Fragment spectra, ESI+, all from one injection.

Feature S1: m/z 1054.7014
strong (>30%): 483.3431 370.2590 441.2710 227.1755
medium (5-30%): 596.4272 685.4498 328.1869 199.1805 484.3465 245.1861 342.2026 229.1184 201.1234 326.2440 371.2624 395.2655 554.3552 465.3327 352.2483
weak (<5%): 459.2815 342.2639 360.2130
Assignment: Tentatively CCC(C)CCCCCCCCC(O)CC(=O)NC(CCC(=O)O)C(=O)NC(CC(C)C)C(=O)NC(CC(C)C)C(=O)NC(C(=O)NC(CC(=O)O)C(=O)NC(CC(C)C)C(=O)NC(CC(C)C)C(=O)O)C(C)C or a related isomer (C53H95N7O14, [M+H]+). Confidence 0.52. Retention 484 s.
Structure candidates for C53H95N7O14 [M+H]+, most likely first: Gageostatin B, CCC(C)CC(C)CCCCCC(O)CC(=O)NC(CCC(=O)O)C(=O)NC(CC(C)C)C(=O)NC(CC(C)C)C(=O)NC(C(=O)NC(CC(=O)O)C(=O)NC(CC(C)C)C(=O)NC(CC(C)C)C(=O)O)C(C)C 10%; CCC(C)CCCCCCCCC(O)CC(=O)NC(CCC(=O)O)C(=O)NC(CC(C)C)C(=O)NC(CC(C)C)C(=O)NC(C(=O)NC(CC(=O)O)C(=O)NC(CC(C)C)C(=O)NC(CC(C)C)C(=O)O)C(C)C 9%; CC(C)CCCCCCCCCC(O)CC(=O)NC(CCC(=O)O)C(=O)NC(CC(C)C)C(=O)NC(CC(C)C)C(=O)NC(C(=O)NC(CC(=O)O)C(=O)NC(CC(C)C)C(=O)NC(CC(C)C)C(=O)O)C(C)C 8%; other 73%
Fragment ions: 199.1805: C11H23N2O+; 201.1234: C9H17N2O3+; 227.1755: C12H23N2O2+; 229.1184: C10H17N2O4+; 245.1861: C12H25N2O3+; 326.2440: C17H32N3O3+; 328.1869: C15H26N3O5+; 342.2026: C16H28N3O5+; 342.2639: C19H36NO4+; 352.2483: C20H34NO4+; 360.2130: C16H30N3O6+; 370.2590: C20H36NO5+

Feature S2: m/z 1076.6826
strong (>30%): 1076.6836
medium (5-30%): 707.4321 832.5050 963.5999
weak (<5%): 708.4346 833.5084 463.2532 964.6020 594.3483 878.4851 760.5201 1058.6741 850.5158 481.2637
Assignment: Tentatively CCC(C)CCCCCCCCC(O)CC(=O)NC(CCC(=O)O)C(=O)NC(CC(C)C)C(=O)NC(CC(C)C)C(=O)NC(C(=O)NC(CC(=O)O)C(=O)NC(CC(C)C)C(=O)NC(CC(C)C)C(=O)O)C(C)C or a related isomer (C53H95N7O14, [M+Na]+). Another ion of the same compound would help confirm this. Confidence 0.52. Retention 484 s.
Fragment ions: 878.4851: C40H69N7NaO13+; 1058.6741: C53H93N7NaO13+ (H2O lost); 1076.6836: C53H95N7NaO14+ (precursor)

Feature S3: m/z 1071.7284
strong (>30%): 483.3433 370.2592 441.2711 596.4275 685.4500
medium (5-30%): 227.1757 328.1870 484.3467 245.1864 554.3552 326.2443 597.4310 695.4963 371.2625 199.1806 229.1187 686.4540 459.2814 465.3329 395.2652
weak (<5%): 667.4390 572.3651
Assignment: Tentatively CCC(C)CCCCCCCCC(O)CC(=O)NC(CCC(=O)O)C(=O)NC(CC(C)C)C(=O)NC(CC(C)C)C(=O)NC(C(=O)NC(CC(=O)O)C(=O)NC(CC(C)C)C(=O)NC(CC(C)C)C(=O)O)C(C)C or a related isomer (C53H95N7O14, [M+NH4]+). Confidence 0.52. Retention 484 s.
Structure candidates for C53H95N7O14 [M+NH4]+, most likely first: CCC(C)CCCCCCCCC(O)CC(=O)NC(CCC(=O)O)C(=O)NC(CC(C)C)C(=O)NC(CC(C)C)C(=O)NC(C(=O)NC(CC(=O)O)C(=O)NC(CC(C)C)C(=O)NC(CC(C)C)C(=O)O)C(C)C 19%; CC(C)CCCCCCCCCC(O)CC(=O)NC(CCC(=O)O)C(=O)NC(CC(C)C)C(=O)NC(CC(C)C)C(=O)NC(C(=O)NC(CC(=O)O)C(=O)NC(CC(C)C)C(=O)NC(CC(C)C)C(=O)O)C(C)C 10%; Gageostatin B, CCC(C)CC(C)CCCCCC(O)CC(=O)NC(CCC(=O)O)C(=O)NC(CC(C)C)C(=O)NC(CC(C)C)C(=O)NC(C(=O)NC(CC(=O)O)C(=O)NC(CC(C)C)C(=O)NC(CC(C)C)C(=O)O)C(C)C 5%; other 66%
Fragment ions: 199.1806: C11H23N2O+; 227.1757: C12H23N2O2+; 229.1187: C10H17N2O4+; 245.1864: C12H25N2O3+; 326.2443: C17H32N3O3+; 328.1870: C15H26N3O5+; 370.2592: C20H36NO5+; 596.4275: C32H58N3O7+

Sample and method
Organism: Bacillus sp. BK100
Mass spectrometer: Q Exactive
Run details: material: culture supernatant; medium: R2A; method: C18 reverse phase, positive mode, Q Exactive; extract: methanol-water (1:1); strain: Bacillus sp. BK100
Title: Populus trees 153 microbial isolates
